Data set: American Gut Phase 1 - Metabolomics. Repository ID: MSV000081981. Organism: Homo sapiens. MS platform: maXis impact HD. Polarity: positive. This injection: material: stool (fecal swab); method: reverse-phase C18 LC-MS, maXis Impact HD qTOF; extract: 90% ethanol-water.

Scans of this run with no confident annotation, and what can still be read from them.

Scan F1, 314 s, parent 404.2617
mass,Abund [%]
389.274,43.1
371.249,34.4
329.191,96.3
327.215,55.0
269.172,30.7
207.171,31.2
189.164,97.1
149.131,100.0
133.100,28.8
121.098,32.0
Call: Formula candidates: C18H39NNaO7+ (score 0.09, explains 63%).

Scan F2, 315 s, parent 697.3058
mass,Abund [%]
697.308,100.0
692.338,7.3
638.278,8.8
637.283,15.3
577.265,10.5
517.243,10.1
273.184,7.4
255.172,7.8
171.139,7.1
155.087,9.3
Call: Tentative composition C32H50NaO15+. This scan alone may not settle the call.

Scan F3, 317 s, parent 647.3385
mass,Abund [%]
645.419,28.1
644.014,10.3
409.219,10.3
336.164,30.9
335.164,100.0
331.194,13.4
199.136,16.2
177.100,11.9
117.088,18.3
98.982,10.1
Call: No annotation.

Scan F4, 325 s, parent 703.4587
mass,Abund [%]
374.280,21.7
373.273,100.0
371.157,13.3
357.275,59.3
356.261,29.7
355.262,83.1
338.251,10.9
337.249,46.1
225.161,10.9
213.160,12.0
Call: Not annotated.

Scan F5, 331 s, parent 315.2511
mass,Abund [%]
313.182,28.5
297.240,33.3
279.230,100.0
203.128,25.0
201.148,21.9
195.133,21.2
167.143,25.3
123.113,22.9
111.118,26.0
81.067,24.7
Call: Tentative composition C18H35O4+. This scan alone may not settle the call.

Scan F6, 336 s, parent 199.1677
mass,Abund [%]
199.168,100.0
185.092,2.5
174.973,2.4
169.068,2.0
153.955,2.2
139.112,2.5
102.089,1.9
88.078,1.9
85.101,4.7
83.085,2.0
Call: By mass alone: 139.112 C9H15O+, 85.101 C6H13+, 83.085 C6H11+.

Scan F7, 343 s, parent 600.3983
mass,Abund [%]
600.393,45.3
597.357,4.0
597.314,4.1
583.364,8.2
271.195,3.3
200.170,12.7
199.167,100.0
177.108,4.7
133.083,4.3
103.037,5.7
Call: Tentative composition C28H58NO12+. This scan alone may not settle the call.

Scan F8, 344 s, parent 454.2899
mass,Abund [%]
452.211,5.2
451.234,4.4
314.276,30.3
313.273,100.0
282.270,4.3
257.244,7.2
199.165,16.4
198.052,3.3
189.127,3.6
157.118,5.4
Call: Ion formula C21H45NO7P+; adduct and structure open. This scan alone may not settle the call.
Peak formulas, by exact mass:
- 313.273: C19H37O3+ (C2H8NO4P lost)

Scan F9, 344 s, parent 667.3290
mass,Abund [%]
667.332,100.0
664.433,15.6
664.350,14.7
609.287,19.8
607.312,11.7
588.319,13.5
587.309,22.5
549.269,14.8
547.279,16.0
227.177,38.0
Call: Tentative composition C32H52NaO13+. This scan alone may not settle the call.
Peak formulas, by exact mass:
- 587.309: C29H47O12+ (C3H5NaO lost)
- 607.312: C32H47O11+ (H5NaO2 lost)
- 667.332: C32H52NaO13+ precursor

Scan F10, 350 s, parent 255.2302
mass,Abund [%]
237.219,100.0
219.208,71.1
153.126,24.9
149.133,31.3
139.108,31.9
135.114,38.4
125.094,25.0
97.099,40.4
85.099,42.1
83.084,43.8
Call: Ion formula C16H31O2+; adduct and structure open. This scan alone may not settle the call. Some main peaks are unassigned, so the spectrum may be mixed.

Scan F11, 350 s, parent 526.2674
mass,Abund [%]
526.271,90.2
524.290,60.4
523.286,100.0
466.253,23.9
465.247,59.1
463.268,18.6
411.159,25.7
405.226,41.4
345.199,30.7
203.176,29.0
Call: Unknown.

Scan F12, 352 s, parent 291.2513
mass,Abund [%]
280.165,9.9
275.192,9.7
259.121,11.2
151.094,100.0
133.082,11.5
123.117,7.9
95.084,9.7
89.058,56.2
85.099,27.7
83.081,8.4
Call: Ion formula C16H35O4+; adduct and structure open. This scan alone may not settle the call. Some main peaks are unassigned, so the spectrum may be mixed.

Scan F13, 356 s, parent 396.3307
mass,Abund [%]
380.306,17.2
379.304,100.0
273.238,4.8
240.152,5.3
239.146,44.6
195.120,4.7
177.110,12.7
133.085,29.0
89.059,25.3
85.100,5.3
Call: Ion C20H46NO6+, likely [M+NH4]+ of C20H42O6; structure open. Likely class: Organooxygen compounds. This scan alone may not settle the call.
Peak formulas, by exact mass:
- 89.059: C4H9O2+
- 379.304: C20H43O6+ (NH3 lost)
Candidates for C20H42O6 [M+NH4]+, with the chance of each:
- 2-[2-[2-[2-(2-decoxyethoxy)ethoxy]ethoxy]ethoxy]ethanol, CCCCCCCCCCOCCOCCOCCOCCOCCO 0.36
- CCCCCCC(C)CCOCCOCCOCCOCCOCCO 0.06
- CCC(C)CCCCCCOCCOCCOCCOCCOCCO 0.05
- CC(C)CCCC(C)CCOCCOCCOCCOCCOCCO 0.04
- other 0.49

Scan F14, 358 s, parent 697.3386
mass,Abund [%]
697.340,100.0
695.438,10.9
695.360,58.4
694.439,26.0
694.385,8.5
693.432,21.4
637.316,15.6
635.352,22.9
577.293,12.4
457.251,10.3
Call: Tentative composition C33H54NaO14+. This scan alone may not settle the call.

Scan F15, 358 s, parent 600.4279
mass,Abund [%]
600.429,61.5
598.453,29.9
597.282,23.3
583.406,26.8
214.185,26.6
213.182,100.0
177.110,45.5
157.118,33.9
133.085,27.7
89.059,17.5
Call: Tentative composition C29H62NO11+. This scan alone may not settle the call. Some main peaks are unassigned, so the spectrum may be mixed.

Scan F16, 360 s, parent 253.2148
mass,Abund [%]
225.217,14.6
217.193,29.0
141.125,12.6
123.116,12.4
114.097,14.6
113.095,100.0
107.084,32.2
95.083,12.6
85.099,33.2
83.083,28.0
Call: Tentative composition C16H29O2+. This scan alone may not settle the call. Some main peaks are unassigned, so the spectrum may be mixed.

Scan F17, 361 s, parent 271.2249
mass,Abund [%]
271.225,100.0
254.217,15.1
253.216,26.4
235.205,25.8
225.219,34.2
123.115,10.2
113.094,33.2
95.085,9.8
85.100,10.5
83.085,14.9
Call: Tentative composition C16H31O3+. This scan alone may not settle the call.

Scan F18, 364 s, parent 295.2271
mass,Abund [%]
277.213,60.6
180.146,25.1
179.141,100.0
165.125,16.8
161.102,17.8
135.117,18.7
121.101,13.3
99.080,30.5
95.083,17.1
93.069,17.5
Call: Ion formula C18H31O3+; adduct and structure open.

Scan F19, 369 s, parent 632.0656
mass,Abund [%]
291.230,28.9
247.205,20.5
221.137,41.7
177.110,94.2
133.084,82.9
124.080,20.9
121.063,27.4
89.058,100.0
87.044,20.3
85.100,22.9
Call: By mass alone: 87.044 C4H7O2+, 85.100 C6H13+.

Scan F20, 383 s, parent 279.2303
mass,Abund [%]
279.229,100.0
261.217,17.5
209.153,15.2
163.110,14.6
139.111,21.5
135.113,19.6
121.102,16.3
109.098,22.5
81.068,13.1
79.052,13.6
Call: No annotation.

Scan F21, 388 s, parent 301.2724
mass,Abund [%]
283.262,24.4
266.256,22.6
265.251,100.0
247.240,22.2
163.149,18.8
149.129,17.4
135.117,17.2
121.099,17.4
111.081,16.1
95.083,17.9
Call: Tentative composition C18H37O3+.
Peak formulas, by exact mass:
- 111.081: C7H11O+ (C11H26O2 lost)
- 135.117: C10H15+ (C8H22O3 lost)
- 163.149: C12H19+ (C6H18O3 lost)
- 265.251: C18H33O+ (2 H2O lost)
- 283.262: C18H35O2+ (H2O lost)
Candidates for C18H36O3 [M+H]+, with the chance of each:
- 10(S)-Hydroxyoctadecanoic acid, CCCCCCCCC(O)CCCCCCCCC(=O)O 0.08
- 3-hydroxyoctadecanoate, CCCCCCCCCCCCCCCC(O)CC(=O)O 0.07
- 9-hydroxy-octadecanoate, CCCCCCCCCC(O)CCCCCCCC(=O)O 0.05
- other 0.80

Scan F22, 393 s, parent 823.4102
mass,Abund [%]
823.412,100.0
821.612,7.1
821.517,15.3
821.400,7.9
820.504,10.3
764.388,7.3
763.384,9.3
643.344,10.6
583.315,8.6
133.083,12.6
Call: Precursor loses C6H12O6 to 643.344.

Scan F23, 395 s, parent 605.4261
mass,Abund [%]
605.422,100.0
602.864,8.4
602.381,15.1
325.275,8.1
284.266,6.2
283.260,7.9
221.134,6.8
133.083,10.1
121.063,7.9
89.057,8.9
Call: Tentative composition C30H62NaO10+. This scan alone may not settle the call.

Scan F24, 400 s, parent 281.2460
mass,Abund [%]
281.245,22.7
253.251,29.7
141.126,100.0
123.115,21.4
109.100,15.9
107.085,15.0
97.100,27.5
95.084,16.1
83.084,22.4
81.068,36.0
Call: Ion formula C18H33O2+; adduct and structure open. This scan alone may not settle the call.

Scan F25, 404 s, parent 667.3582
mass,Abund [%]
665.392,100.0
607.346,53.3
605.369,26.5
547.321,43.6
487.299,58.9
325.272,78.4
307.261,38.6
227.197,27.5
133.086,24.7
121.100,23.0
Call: By mass alone: 121.100 C9H13+.

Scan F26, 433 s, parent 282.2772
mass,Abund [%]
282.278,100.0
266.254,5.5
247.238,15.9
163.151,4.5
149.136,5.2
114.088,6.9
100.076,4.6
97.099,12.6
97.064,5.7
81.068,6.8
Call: Ion formula C18H36NO+; adduct and structure open. This scan alone may not settle the call.

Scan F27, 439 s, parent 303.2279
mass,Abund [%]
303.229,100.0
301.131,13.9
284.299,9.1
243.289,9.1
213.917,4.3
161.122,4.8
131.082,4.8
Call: Tentative composition C18H32NaO2+. This scan alone may not settle the call.

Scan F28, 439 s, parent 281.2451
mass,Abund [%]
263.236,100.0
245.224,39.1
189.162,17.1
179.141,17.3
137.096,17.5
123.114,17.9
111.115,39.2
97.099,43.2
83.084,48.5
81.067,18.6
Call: Precursor loses 2 H2O to 245.224.

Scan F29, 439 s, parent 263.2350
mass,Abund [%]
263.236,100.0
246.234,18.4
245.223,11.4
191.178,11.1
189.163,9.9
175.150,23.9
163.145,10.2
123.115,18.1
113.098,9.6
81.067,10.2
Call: Ion formula C18H31O+; adduct and structure open. This scan alone may not settle the call.

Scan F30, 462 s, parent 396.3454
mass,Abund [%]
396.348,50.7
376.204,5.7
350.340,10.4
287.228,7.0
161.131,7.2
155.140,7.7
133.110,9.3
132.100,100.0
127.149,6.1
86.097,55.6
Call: Ion formula C24H46NO3+; adduct and structure open. This scan alone may not settle the call.

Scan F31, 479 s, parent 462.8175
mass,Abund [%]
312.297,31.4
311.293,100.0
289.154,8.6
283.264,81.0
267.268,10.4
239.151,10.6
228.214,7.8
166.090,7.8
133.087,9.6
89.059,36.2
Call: Tentative composition C14H10Br3O3+. Some main peaks are unassigned, so the spectrum may be mixed.

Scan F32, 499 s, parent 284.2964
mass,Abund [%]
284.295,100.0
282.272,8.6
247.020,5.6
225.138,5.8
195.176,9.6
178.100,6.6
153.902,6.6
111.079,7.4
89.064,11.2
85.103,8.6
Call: Tentative composition C18H38NO+. This scan alone may not settle the call.

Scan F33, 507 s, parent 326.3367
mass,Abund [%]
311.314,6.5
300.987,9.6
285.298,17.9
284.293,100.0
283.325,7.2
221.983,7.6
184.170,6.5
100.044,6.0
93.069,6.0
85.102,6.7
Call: By mass alone: 93.069 C7H9+, 85.102 C6H13+.

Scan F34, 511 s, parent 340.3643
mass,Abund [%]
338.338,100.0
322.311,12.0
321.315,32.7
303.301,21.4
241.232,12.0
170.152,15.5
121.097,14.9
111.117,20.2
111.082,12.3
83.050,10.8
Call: By mass alone: 111.117 C8H15+, 83.050 C5H7O+.
